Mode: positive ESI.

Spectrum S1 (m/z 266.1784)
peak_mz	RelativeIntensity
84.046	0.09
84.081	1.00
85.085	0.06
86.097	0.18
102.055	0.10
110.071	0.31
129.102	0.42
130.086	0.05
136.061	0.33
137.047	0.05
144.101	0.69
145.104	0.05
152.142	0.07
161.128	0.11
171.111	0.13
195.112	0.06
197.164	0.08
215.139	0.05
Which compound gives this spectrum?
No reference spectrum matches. No formula scored well. Low-mass fragments fit 86.097 C5H12N+. Eluted at 19 s.

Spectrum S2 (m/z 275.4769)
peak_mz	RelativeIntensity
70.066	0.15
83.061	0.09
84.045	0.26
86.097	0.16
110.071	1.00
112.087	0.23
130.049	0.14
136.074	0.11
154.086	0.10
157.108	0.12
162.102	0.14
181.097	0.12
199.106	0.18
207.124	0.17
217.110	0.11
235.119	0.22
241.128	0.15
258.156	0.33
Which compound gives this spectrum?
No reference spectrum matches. No formula scored well. Eluted at 28 s.

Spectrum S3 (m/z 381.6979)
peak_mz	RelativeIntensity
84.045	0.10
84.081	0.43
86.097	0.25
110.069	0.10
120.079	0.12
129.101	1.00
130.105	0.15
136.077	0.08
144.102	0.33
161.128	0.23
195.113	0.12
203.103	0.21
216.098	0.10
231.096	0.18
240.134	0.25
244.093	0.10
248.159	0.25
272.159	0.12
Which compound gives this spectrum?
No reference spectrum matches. No formula scored well. Low-mass fragments fit 144.102 C7H14NO2+, 86.097 C5H12N+, 84.081 C5H10N+, 84.045 C4H6NO+. Eluted at 50 s.

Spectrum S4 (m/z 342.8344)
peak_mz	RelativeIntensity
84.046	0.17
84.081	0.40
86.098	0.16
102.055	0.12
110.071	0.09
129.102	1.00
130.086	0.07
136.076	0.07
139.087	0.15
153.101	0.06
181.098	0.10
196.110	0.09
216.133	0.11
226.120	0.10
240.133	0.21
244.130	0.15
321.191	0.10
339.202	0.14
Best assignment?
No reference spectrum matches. No formula scored well. Low-mass fragments fit 139.087 C7H11N2O+, 136.076 C8H10NO+, 110.071 C5H8N3+, 102.055 C4H8NO2+, 84.081 C5H10N+. Eluted at 54 s.

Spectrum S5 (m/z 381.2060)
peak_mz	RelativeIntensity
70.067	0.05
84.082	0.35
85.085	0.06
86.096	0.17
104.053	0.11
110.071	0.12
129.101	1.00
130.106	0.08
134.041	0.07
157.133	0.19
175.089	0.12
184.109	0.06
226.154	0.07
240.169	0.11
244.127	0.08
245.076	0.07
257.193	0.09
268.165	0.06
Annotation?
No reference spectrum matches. No formula scored well. Low-mass fragments fit 110.071 C5H8N3+, 86.096 C5H12N+. Eluted at 55 s.

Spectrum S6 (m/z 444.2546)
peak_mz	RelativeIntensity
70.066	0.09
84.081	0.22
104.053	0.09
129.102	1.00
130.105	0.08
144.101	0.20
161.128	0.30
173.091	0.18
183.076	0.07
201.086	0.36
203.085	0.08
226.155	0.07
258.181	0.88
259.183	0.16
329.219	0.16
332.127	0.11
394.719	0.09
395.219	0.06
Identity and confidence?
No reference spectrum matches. No formula scored well. Low-mass fragments fit 173.091 C7H13N2O3+, 161.128 C7H17N2O2+, 84.081 C5H10N+, 70.066 C4H8N+. Eluted at 86 s.

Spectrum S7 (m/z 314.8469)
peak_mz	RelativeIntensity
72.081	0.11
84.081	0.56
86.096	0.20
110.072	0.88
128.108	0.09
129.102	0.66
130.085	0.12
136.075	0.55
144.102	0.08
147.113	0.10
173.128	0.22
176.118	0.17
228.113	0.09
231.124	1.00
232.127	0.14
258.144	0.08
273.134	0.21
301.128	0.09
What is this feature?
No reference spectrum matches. No formula scored well. Low-mass fragments fit 86.096 C5H12N+, 84.081 C5H10N+, 72.081 C4H10N+. Eluted at 96 s.

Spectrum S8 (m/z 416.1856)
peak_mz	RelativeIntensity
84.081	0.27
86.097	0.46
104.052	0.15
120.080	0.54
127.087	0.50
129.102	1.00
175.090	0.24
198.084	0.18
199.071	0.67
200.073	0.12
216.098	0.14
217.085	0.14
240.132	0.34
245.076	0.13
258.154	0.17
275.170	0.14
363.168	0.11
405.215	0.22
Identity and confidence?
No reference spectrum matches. Ranked ion formulas (unconfirmed): C18H30N3O6S+, score 0.08. Low-mass fragments fit 86.097 C5H12N+, 84.081 C5H10N+. Eluted at 109 s.

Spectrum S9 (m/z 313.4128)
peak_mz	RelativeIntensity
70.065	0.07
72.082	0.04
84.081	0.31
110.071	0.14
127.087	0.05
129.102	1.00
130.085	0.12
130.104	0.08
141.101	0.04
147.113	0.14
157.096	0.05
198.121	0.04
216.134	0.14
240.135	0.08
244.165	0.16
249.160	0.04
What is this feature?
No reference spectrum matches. No formula scored well. Low-mass fragments fit 84.081 C5H10N+, 70.065 C4H8N+. Eluted at 123 s.

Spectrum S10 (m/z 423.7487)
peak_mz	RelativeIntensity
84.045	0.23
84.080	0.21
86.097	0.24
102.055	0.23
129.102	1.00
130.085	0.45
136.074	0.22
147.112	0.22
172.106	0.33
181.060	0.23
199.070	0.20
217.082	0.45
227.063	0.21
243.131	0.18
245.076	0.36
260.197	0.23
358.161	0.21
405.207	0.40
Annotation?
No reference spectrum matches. No formula scored well. Low-mass fragments fit 102.055 C4H8NO2+, 86.097 C5H12N+, 84.080 C5H10N+, 84.045 C4H6NO+. Eluted at 133 s.

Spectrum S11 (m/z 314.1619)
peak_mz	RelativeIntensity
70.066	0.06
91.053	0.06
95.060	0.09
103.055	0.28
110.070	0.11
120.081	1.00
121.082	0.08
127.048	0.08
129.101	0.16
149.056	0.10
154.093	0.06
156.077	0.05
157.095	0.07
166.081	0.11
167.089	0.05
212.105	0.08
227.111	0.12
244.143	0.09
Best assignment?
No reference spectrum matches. Ranked ion formulas (unconfirmed): C16H20N5O2+, score 0.64. Under C16H20N5O2+: fragments: 244.143 C14H18N3O+, 156.077 C6H10N3O2+, 110.070 C5H8N3+, 103.055 C8H7+, 95.060 C5H7N2+, 70.066 C4H8N+. Eluted at 135 s.

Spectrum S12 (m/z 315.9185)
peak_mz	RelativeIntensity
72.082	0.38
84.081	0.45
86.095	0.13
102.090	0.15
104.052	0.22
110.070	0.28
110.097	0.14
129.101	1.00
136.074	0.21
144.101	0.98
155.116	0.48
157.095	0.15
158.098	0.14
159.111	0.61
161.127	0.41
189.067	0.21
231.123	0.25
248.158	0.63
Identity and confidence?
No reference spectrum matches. No formula scored well. Low-mass fragments fit 110.097 C7H12N+, 110.070 C5H8N3+, 86.095 C5H12N+, 84.081 C5H10N+. Eluted at 144 s.

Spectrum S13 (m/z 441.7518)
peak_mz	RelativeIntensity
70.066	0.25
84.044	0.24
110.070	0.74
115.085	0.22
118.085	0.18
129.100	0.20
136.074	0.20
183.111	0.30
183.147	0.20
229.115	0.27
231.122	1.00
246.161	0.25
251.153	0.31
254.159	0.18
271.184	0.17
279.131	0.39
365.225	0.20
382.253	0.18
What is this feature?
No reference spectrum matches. No formula scored well. Low-mass fragments fit 84.044 C4H6NO+, 70.066 C4H8N+. Eluted at 154 s.

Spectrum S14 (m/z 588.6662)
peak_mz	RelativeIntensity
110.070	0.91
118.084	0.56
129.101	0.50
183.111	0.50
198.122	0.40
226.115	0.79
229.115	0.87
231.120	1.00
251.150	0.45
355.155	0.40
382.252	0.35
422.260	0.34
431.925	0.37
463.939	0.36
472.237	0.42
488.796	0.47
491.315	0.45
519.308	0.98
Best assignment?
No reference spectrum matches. No formula scored well. Eluted at 157 s.

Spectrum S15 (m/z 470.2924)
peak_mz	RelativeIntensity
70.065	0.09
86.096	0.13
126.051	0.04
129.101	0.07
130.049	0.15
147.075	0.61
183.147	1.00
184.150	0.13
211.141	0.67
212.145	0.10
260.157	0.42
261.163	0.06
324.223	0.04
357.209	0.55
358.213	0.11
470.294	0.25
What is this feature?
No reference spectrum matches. No formula scored well. Low-mass fragments fit 86.096 C5H12N+, 70.065 C4H8N+. Eluted at 158 s.

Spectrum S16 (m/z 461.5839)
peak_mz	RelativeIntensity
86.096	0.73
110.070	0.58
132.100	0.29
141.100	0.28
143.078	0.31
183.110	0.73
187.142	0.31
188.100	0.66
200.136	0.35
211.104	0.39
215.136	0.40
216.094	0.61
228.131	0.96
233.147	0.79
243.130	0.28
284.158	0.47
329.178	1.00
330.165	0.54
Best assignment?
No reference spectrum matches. No formula scored well. Low-mass fragments fit 86.096 C5H12N+. Eluted at 159 s.

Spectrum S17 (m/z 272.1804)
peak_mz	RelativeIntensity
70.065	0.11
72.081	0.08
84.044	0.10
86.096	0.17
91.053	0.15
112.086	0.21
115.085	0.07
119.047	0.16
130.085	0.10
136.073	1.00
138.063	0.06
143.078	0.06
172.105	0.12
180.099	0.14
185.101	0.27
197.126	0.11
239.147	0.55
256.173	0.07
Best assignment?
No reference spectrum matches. No formula scored well. Low-mass fragments fit 86.096 C5H12N+, 84.044 C4H6NO+, 72.081 C4H10N+, 70.065 C4H8N+. Eluted at 163 s.

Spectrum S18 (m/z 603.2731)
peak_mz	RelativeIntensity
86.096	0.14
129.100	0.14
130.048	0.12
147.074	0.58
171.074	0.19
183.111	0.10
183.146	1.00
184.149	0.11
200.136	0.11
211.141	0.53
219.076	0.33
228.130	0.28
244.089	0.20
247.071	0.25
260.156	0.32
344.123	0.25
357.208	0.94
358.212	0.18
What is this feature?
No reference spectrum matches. No formula scored well. Low-mass fragments fit 86.096 C5H12N+. Eluted at 167 s.

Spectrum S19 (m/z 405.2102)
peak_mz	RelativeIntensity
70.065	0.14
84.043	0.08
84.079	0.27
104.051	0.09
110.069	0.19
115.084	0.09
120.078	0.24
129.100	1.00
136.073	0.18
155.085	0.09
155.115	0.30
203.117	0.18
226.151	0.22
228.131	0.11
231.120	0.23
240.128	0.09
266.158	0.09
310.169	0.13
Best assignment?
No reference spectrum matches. No formula scored well. Low-mass fragments fit 155.085 C12H11+, 84.043 C4H6NO+, 70.065 C4H8N+. Eluted at 168 s.

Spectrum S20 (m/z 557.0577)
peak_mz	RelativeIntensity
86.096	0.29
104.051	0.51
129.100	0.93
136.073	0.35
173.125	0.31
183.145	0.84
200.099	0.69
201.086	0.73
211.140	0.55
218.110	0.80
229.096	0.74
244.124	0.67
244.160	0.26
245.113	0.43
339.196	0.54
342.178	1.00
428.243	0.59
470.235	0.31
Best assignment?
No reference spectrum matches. No formula scored well. Low-mass fragments fit 86.096 C5H12N+. Eluted at 172 s.

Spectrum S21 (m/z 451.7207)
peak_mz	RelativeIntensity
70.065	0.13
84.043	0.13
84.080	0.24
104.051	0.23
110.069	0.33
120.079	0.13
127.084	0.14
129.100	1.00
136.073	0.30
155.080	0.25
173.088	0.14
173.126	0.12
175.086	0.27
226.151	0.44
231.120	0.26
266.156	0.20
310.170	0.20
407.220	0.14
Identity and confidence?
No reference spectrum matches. No formula scored well. Low-mass fragments fit 84.080 C5H10N+, 84.043 C4H6NO+, 70.065 C4H8N+. Eluted at 175 s.

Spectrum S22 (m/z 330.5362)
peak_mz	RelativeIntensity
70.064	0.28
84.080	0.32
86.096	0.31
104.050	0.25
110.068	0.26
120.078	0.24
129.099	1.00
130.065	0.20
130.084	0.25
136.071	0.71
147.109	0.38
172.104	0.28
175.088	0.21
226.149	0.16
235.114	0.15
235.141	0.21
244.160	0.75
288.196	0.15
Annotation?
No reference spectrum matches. No formula scored well. Low-mass fragments fit 130.065 C9H8N+, 86.096 C5H12N+, 84.080 C5H10N+, 70.064 C4H8N+. Eluted at 183 s.

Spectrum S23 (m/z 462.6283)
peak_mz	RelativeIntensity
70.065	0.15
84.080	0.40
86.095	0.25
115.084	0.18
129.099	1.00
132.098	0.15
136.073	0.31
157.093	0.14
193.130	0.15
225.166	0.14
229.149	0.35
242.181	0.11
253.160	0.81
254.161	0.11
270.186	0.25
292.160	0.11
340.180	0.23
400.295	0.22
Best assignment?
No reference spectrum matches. No formula scored well. Low-mass fragments fit 70.065 C4H8N+. Eluted at 184 s.

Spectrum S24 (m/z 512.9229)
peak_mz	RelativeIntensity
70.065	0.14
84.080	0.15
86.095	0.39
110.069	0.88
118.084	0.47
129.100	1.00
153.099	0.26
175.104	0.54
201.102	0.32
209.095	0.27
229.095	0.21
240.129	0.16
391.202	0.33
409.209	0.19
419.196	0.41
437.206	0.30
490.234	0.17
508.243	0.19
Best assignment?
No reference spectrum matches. No formula scored well. Low-mass fragments fit 70.065 C4H8N+. Eluted at 185 s.

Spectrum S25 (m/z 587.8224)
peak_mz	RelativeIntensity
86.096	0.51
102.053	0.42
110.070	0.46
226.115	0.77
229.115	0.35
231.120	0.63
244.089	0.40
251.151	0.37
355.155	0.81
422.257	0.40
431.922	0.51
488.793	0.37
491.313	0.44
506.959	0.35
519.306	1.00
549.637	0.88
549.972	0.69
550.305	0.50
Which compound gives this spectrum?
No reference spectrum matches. No formula scored well. Low-mass fragments fit 86.096 C5H12N+. Eluted at 187 s.

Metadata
Organism: Mus musculus
Instrument: impact
Run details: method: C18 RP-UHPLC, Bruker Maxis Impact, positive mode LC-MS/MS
Tags: GNPS, Metabolomics, mus musculus
MassIVE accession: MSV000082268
